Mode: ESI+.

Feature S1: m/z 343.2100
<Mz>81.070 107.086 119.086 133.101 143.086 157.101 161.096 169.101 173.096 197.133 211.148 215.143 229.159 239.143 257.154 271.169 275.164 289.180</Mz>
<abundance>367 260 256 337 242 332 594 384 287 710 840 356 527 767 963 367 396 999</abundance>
<ann>"C6H9+" "C8H11+" "C9H11+" "C10H13+" "C11H11+" "C12H13+ loss of C6H18O6" "C11H13O+ loss of C7H18O5" "C13H13+ loss of C5H18O6" "C12H13O+ loss of C6H18O5" "C15H17+ loss of C3H14O6" "C16H19+ loss of C2H12O6" "C15H19O+ loss of C3H12O5" "C16H21O+ loss of C2H10O5" "C17H19O+ loss of CH12O5" "C17H21O2+ loss of CH10O4" "C18H23O2+ loss of H8O4" "C17H23O3+ loss of CH8O3" "C18H25O3+ loss of 3 H2O"</ann>
ID: Likely formula C18H30O6 ([M+H]+, ion C18H31O6+). Elutes at 5.7 min.

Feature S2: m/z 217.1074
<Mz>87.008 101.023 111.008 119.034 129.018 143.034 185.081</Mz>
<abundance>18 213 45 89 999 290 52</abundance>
<ann>"" "C4H5O3+ loss of C6H12O2" "C5H3O3+ loss of C5H14O2" "C4H7O4+ loss of C6H10O" "C5H5O4+ loss of C5H12O" "C6H7O4+ loss of C4H10O" "C9H13O4+ loss of CH4O"</ann>
ID: Likely formula C10H16O5 ([M+H]+, ion C10H17O5+). Likely class: Keto acids and derivatives. Elutes at 5.7 min.

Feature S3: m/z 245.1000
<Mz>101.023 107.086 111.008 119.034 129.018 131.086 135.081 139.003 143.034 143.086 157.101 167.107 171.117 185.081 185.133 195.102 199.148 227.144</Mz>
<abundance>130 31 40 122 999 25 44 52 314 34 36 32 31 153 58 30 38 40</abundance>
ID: Small ions: 119.034 C4H7O4+. Formula candidates: C9H18NaO6+ 0.16. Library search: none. Elutes at 5.7 min.

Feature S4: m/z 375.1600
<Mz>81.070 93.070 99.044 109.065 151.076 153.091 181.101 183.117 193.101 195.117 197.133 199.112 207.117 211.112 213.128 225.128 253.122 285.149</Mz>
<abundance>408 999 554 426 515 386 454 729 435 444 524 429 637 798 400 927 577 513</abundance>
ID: Probably not a sample metabolite as such: calcium adduct ion, CaC18H27N2O4+. Elutes at 5.7 min.

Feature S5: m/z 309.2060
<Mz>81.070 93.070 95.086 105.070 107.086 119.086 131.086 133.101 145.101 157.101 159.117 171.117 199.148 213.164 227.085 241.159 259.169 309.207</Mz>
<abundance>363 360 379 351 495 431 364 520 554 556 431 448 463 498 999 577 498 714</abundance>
<ann>"C6H9+" "C7H9+" "C7H11+" "C8H9+" "C8H11+" "C9H11+ loss of C9H18O4" "" "C10H13+ loss of C8H16O4" "" "C12H13+ loss of C6H16O4" "C12H15+ loss of C6H14O4" "" "C15H19+ loss of C3H10O4" "C16H21+ loss of C2H8O4" "" "C17H21O+ loss of CH8O3" "C17H23O2+ loss of CH6O2" "C18H29O4+ precursor"</ann>
ID: Composition C18H29O4+; not identified further. Elutes at 5.7 min.

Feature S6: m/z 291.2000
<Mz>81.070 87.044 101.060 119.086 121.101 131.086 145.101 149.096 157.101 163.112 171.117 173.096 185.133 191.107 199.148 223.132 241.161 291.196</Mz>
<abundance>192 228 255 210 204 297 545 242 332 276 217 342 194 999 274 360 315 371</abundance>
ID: Small ions: 101.060 C5H9O2+, 87.044 C4H7O2+, 81.070 C6H9+. Formula: undetermined. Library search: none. Elutes at 5.8 min.

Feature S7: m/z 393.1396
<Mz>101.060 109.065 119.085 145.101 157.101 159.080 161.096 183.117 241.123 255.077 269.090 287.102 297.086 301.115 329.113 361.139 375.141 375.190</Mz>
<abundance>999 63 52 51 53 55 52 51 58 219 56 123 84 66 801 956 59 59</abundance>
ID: Composition C16H25O11+; not identified further. Another ion of the same compound would help confirm this. Much of the strong signal is not assigned to this ion. Elutes at 5.8 min.

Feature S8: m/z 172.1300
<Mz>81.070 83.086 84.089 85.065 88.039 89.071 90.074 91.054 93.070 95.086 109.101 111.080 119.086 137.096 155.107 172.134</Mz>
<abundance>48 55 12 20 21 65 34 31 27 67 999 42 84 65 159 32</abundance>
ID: Formula: undetermined. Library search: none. Elutes at 5.8 min.

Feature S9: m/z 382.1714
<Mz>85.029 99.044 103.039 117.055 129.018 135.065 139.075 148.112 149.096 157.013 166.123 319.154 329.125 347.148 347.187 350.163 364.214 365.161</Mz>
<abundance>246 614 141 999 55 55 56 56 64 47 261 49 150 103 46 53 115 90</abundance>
<ann>"C4H5O2+" "C5H7O2+" "C4H7O3+" "C5H9O3+" "C5H5O4+" "C5H11O4+" "C8H11O2+" "" "C10H13O+" "C6H5O5+" "C10H16NO+" "" "" "" "" "" "" ""</ann>
ID: Ion formula probably C15H28NO10+. This spectrum alone may not be enough to confirm it. Elutes at 5.8 min.

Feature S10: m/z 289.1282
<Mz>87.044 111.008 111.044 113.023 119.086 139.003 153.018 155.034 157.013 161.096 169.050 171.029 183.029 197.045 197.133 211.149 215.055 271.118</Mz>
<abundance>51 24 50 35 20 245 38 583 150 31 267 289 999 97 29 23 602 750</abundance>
<ann>"C4H7O2+" "" "C6H7O2+ loss of C7H14O5" "" "" "" "" "C7H7O4+ loss of C6H14O3" "C6H5O5+ loss of C7H16O2" "" "C8H9O4+ loss of C5H12O3" "C7H7O5+ loss of C6H14O2" "" "" "" "" "C9H11O6+ loss of C4H10O" "C13H19O6+ loss of H2O"</ann>
ID: Ion formula probably C13H21O7+. Elutes at 5.8 min.

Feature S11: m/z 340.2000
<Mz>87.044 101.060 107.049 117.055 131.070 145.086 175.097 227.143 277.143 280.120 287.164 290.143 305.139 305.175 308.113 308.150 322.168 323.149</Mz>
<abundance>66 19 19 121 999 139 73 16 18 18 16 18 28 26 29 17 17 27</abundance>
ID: Small ions: 131.070 C6H11O3+, 117.055 C5H9O3+, 87.044 C4H7O2+. Formula: undetermined. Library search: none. Elutes at 5.9 min.

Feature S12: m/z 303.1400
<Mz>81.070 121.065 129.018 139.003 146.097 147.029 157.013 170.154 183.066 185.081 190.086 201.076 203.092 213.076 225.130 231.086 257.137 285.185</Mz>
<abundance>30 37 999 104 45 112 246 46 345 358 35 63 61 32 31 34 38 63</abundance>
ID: Formula: undetermined. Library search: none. Elutes at 5.9 min.

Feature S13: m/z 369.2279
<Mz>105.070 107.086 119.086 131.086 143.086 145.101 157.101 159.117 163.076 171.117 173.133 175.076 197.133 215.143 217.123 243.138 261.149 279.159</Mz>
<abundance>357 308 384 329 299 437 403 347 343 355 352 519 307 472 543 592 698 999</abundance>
<ann>"C8H9+" "C8H11+" "C9H11+" "" "C11H11+" "" "C12H13+" "C12H15+" "C10H11O2+" "C13H15+ loss of C7H18O6" "C13H17+ loss of C7H16O6" "C11H11O2+ loss of C9H22O4" "C15H17+ loss of C5H16O6" "" "" "" "" "C16H23O4+ loss of C4H10O2"</ann>
ID: Likely formula C20H32O6 ([M+H]+, ion C20H33O6+). Elutes at 6.0 min.

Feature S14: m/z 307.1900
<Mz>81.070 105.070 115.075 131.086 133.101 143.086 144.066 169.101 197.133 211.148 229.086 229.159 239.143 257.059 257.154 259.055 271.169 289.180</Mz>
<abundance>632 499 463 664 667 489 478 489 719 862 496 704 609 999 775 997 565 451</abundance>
<ann>"C6H9+" "C8H9+" "C6H11O2+ loss of C12H16O2" "" "C10H13+ loss of C8H14O4" "C11H11+ loss of C7H16O4" "" "" "C15H17+ loss of C3H10O4" "C16H19+ loss of C2H8O4" "" "C16H21O+ loss of C2H6O3" "C17H19O+ loss of CH8O3" "" "C17H21O2+ loss of CH6O2" "" "C18H23O2+ loss of 2 H2O" "C18H25O3+ loss of H2O"</ann>
ID: Composition C18H27O4+; not identified further. Elutes at 6.0 min.

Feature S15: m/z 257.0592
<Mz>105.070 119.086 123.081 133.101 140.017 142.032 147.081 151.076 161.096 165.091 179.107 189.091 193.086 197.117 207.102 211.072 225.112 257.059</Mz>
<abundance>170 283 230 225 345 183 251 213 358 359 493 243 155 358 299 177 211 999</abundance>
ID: Small ions: 151.076 C9H11O2+, 133.101 C10H13+, 123.081 C8H11O+, 119.086 C9H11+, 105.070 C8H9+. Formula: undetermined. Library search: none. Elutes at 6.0 min.

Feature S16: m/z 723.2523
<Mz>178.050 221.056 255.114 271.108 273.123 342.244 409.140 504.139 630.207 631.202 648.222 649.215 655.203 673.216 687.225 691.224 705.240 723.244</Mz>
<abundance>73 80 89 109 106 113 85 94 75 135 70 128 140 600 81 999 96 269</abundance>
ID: Neutral losses: CH4O to 691.224. Formula candidates: C35H39N4O13+ 0.21. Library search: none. Elutes at 6.0 min.

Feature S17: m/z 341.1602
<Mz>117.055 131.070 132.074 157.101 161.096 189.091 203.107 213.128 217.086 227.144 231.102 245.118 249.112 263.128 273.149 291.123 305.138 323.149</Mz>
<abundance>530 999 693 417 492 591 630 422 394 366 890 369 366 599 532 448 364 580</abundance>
<ann>"C5H9O3+" "C6H11O3+" "" "C12H13+ loss of C5H12O7" "C11H13O+ loss of C6H12O6" "C12H13O2+ loss of C5H12O5" "C13H15O2+ loss of C4H10O5" "C15H17O+ loss of C2H8O6" "" "C16H19O+ loss of CH6O6" "C14H15O3+ loss of C3H10O4" "C15H17O3+ loss of C2H8O4" "C14H17O4+ loss of C3H8O3" "C15H19O4+ loss of C2H6O3" "" "C16H19O5+ loss of CH6O2" "C17H21O5+ loss of 2 H2O" "C17H23O6+ loss of H2O"</ann>
ID: Ion formula probably C17H25O7+. Elutes at 6.0 min.

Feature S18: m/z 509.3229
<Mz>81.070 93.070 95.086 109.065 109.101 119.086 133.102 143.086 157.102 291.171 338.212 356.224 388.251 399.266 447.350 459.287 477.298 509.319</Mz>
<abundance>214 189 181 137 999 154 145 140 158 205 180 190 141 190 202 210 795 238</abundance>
<ann>"C6H9+" "C7H9+" "C7H11+" "C7H9O+" "C8H13+" "C9H11+" "C10H13+" "C11H11+" "C12H13+" "C16H23N2O3+" "" "" "C26H32N2O+•" "C24H35N2O3+ loss of C3H10O4" "" "C26H39N2O5+ loss of CH6O2" "" "C27H45N2O7+ precursor"</ann>
ID: Ion formula probably C27H45N2O7+. Elutes at 6.0 min.

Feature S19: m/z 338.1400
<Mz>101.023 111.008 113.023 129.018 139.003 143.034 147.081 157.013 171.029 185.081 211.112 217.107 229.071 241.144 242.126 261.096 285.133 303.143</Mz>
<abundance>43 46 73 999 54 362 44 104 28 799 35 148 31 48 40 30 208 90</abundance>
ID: Small ions: 143.034 C6H7O4+, 129.018 C5H5O4+, 113.023 C5H5O3+. Formula: undetermined. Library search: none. Elutes at 6.1 min.

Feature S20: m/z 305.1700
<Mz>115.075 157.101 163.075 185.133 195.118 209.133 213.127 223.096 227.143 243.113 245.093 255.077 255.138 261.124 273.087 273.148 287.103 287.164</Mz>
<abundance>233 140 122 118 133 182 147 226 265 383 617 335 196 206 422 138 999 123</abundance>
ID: Small ions: 157.101 C12H13+, 115.075 C6H11O2+. Formula: undetermined. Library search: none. Elutes at 6.1 min.

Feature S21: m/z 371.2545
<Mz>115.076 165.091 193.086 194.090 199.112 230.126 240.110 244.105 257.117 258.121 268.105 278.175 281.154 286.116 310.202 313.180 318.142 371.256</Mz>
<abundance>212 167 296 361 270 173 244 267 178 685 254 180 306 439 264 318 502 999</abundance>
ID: Small ions: 115.076 C6H11O2+. Formula: undetermined. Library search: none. Elutes at 6.1 min.

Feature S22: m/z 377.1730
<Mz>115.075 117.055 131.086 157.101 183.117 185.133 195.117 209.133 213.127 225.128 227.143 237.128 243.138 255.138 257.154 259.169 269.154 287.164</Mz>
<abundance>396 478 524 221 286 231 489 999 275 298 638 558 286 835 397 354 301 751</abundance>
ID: Probably not a sample metabolite as such: calcium adduct ion, CaC13H32NO7Na+. Elutes at 6.2 min.

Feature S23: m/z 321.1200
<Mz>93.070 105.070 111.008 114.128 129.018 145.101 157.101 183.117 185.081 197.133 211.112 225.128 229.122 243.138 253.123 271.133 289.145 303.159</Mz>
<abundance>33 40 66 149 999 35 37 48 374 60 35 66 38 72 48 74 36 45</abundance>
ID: Small ions: 129.018 C5H5O4+, 114.128 C7H16N+, 111.008 C5H3O3+. Formula candidates: C14H17N4O5+ 0.15. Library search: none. Elutes at 6.2 min.

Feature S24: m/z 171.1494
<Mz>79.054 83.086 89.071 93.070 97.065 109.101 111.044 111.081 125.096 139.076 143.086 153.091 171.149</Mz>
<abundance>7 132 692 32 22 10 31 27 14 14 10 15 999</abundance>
<ann>"" "C6H11+ loss of C3H8N2O" "C3H9N2O+ loss of C6H10" "C7H9+ loss of C2H10N2O" "" "" "" "" "" "" "" "" "C9H19N2O+ precursor"</ann>
ID: Likely formula C9H18N2O ([M+H]+, ion C9H19N2O+). Elutes at 6.2 min.
Possible structures for C9H18N2O [M+H]+ (probability): 0.14 3-Cyclohexyl-1,1-dimethylurea, CN(C)C(=O)NC1CCCCC1; 0.05 1-Cyclohexyl-3-ethylurea, CCNC(=O)NC1CCCCC1; 0.81 none of these

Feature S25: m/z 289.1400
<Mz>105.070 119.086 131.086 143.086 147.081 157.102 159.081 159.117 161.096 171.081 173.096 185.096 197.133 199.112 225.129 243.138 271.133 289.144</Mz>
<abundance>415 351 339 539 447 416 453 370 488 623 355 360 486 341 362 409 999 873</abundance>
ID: Small ions: 159.117 C12H15+, 119.086 C9H11+, 105.070 C8H9+. Formula: undetermined. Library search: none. Elutes at 6.2 min.

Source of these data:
Source given for the study: environmental samples
MS platform: Q Exactive
Study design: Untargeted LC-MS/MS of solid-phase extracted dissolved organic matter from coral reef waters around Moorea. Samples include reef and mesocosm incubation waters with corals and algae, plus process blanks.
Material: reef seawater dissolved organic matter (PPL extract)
Extract: solid-phase extraction (PPL)
Setting: coral reef, Moorea
Project: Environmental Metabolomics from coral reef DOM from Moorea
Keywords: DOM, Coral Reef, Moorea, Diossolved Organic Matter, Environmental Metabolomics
